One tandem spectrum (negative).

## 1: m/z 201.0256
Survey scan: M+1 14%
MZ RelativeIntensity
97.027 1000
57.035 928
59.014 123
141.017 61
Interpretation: No annotation. Observed at 6.9 min. CE 77.

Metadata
Organism: Mus musculus
Instrument: Thermo orbitrap exploris 240
Preparation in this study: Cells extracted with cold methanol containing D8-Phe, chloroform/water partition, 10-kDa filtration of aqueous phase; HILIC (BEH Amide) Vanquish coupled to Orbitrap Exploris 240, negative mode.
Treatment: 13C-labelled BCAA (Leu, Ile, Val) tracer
Material: differentiated brown adipocytes
Time: 24 h
Genotype: control (empty vector)
Sample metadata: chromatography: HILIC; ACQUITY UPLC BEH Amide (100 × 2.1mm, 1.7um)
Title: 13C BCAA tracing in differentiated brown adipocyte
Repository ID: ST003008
